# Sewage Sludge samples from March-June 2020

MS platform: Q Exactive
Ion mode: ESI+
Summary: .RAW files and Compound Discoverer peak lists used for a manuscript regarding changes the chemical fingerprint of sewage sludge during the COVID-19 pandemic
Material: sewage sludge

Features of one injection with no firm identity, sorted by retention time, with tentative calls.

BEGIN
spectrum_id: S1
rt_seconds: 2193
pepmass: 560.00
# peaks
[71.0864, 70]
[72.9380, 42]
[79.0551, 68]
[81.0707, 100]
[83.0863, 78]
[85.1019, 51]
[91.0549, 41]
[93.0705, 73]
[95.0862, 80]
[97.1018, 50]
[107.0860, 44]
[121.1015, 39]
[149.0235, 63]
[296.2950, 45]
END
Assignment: Small ions: 107.0860 C8H11+, 97.1018 C7H13+, 95.0862 C7H11+, 93.0705 C7H9+, 85.1019 C6H13+, 83.0863 C6H11+, 81.0707 C6H9+, 79.0551 C6H7+. Formula: undetermined. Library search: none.

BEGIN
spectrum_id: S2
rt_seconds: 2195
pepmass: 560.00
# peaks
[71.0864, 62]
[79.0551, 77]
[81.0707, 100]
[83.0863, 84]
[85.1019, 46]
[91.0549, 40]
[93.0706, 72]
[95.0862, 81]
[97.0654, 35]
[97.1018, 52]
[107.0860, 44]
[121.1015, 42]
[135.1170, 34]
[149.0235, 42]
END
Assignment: Small ions: 107.0860 C8H11+, 97.1018 C7H13+, 95.0862 C7H11+, 93.0706 C7H9+, 85.1019 C6H13+, 83.0863 C6H11+, 81.0707 C6H9+, 79.0551 C6H7+. Formula: undetermined. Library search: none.

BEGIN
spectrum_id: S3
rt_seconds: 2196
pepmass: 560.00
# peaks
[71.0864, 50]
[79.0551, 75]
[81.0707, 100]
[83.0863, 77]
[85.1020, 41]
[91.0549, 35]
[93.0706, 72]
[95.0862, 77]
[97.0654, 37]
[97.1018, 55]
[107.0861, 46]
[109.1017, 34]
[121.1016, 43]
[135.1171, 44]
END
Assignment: Small ions: 135.1171 C10H15+, 107.0861 C8H11+, 97.1018 C7H13+, 95.0862 C7H11+, 93.0706 C7H9+, 83.0863 C6H11+, 81.0707 C6H9+, 79.0551 C6H7+. Formula: undetermined. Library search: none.

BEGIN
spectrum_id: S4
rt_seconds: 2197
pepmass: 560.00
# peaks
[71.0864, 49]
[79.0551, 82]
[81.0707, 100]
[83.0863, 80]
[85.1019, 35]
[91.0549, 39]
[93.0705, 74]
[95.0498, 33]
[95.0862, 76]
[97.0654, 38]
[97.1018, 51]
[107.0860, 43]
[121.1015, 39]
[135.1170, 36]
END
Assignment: Small ions: 107.0860 C8H11+, 97.1018 C7H13+, 95.0862 C7H11+, 93.0705 C7H9+, 91.0549 C7H7+, 83.0863 C6H11+, 81.0707 C6H9+, 79.0551 C6H7+. Commonly read as 91.0549 (benzyl or tropylium), though other structures fit. Formula: undetermined. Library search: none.

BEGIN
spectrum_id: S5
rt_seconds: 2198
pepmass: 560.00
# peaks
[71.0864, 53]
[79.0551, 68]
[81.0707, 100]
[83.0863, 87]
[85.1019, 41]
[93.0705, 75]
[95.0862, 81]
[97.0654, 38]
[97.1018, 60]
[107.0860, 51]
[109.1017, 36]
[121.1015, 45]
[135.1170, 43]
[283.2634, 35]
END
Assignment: Small ions: 121.1015 C9H13+, 107.0860 C8H11+, 97.1018 C7H13+, 95.0862 C7H11+, 93.0705 C7H9+, 83.0863 C6H11+, 81.0707 C6H9+, 79.0551 C6H7+. Formula: undetermined. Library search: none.

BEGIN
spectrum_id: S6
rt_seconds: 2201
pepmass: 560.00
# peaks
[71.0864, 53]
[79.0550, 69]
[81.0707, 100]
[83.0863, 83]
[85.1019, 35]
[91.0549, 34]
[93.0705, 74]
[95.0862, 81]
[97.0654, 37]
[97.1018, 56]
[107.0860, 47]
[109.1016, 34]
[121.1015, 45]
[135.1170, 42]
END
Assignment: Small ions: 121.1015 C9H13+, 107.0860 C8H11+, 97.1018 C7H13+, 95.0862 C7H11+, 93.0705 C7H9+, 83.0863 C6H11+, 81.0707 C6H9+, 79.0550 C6H7+. Formula: undetermined. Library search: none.

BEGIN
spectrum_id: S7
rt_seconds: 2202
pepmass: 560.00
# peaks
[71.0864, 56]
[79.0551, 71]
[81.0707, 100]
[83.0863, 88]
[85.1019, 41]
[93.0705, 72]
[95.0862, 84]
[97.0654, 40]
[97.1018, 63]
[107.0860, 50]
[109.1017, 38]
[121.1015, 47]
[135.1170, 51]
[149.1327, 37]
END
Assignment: Small ions: 135.1170 C10H15+, 107.0860 C8H11+, 97.1018 C7H13+, 95.0862 C7H11+, 93.0705 C7H9+, 83.0863 C6H11+, 81.0707 C6H9+, 79.0551 C6H7+. Formula: undetermined. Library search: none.

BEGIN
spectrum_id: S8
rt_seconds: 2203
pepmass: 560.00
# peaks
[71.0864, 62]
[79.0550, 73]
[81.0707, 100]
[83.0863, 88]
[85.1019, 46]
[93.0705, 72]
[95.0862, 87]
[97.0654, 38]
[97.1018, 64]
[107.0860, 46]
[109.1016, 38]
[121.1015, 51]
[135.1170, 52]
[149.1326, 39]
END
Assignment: Small ions: 135.1170 C10H15+, 121.1015 C9H13+, 97.1018 C7H13+, 95.0862 C7H11+, 93.0705 C7H9+, 83.0863 C6H11+, 81.0707 C6H9+, 79.0550 C6H7+. Formula: undetermined. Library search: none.

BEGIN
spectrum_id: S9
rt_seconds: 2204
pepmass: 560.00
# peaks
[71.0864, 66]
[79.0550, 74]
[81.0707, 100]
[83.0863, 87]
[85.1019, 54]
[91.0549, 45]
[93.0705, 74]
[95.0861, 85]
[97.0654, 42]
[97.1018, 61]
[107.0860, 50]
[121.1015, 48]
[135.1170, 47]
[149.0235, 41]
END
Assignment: Small ions: 107.0860 C8H11+, 97.1018 C7H13+, 95.0861 C7H11+, 93.0705 C7H9+, 85.1019 C6H13+, 83.0863 C6H11+, 81.0707 C6H9+, 79.0550 C6H7+. Formula: undetermined. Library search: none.

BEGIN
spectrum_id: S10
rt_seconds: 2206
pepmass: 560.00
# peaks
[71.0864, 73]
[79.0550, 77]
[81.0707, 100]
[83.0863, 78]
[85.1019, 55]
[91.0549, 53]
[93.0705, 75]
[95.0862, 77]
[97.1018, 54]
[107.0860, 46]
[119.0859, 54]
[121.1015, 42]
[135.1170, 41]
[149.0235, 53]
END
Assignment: Small ions: 119.0859 C9H11+, 97.1018 C7H13+, 95.0862 C7H11+, 93.0705 C7H9+, 85.1019 C6H13+, 83.0863 C6H11+, 81.0707 C6H9+, 79.0550 C6H7+. Formula: undetermined. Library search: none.

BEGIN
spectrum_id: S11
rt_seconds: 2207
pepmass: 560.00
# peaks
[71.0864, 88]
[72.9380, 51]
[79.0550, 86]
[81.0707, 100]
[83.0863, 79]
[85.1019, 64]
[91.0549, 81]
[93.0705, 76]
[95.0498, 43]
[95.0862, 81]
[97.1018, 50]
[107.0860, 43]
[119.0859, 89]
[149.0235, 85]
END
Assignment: Small ions: 119.0859 C9H11+, 95.0862 C7H11+, 93.0705 C7H9+, 91.0549 C7H7+, 85.1019 C6H13+, 83.0863 C6H11+, 81.0707 C6H9+, 79.0550 C6H7+. Commonly read as 91.0549 (benzyl or tropylium), though other structures fit. Formula: undetermined. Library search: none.

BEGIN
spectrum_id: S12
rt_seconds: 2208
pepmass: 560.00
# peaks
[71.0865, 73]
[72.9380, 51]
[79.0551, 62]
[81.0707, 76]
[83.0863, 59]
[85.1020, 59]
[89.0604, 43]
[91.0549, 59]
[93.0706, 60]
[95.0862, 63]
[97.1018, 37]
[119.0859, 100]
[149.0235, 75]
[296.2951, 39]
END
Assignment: Small ions: 119.0859 C9H11+, 95.0862 C7H11+, 93.0706 C7H9+, 91.0549 C7H7+, 85.1020 C6H13+, 83.0863 C6H11+, 81.0707 C6H9+, 79.0551 C6H7+. Commonly read as 91.0549 (benzyl or tropylium), though other structures fit. Formula: undetermined. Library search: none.

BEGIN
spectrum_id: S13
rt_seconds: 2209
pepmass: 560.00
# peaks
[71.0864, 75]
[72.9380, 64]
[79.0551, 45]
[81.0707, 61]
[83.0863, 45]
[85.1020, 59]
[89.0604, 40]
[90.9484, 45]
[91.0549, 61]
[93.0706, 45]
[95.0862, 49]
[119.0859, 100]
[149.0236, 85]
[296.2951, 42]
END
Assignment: Small ions: 119.0859 C9H11+, 95.0862 C7H11+, 93.0706 C7H9+, 91.0549 C7H7+, 85.1020 C6H13+, 83.0863 C6H11+, 81.0707 C6H9+, 79.0551 C6H7+. Commonly read as 91.0549 (benzyl or tropylium), though other structures fit. Formula: undetermined. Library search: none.

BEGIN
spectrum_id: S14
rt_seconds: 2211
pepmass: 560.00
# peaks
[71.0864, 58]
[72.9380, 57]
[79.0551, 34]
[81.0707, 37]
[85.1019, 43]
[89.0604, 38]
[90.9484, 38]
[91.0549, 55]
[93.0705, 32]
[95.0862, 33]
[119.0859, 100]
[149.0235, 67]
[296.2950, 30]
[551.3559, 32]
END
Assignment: Small ions: 119.0859 C9H11+, 95.0862 C7H11+, 93.0705 C7H9+, 91.0549 C7H7+, 89.0604 C4H9O2+, 85.1019 C6H13+, 81.0707 C6H9+, 79.0551 C6H7+. Commonly read as 91.0549 (benzyl or tropylium), 89.0604 (polyethylene glycol unit), though other structures fit. Formula: undetermined. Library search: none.

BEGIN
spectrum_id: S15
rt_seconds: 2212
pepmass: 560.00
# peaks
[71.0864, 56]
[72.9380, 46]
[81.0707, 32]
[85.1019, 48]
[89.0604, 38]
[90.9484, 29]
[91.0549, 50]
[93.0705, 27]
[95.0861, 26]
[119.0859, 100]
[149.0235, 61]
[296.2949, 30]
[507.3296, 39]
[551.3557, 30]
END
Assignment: Small ions: 119.0859 C9H11+, 95.0861 C7H11+, 93.0705 C7H9+, 91.0549 C7H7+, 89.0604 C4H9O2+, 85.1019 C6H13+, 81.0707 C6H9+. Commonly read as 91.0549 (benzyl or tropylium), 89.0604 (polyethylene glycol unit), though other structures fit. Formula: undetermined. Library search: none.
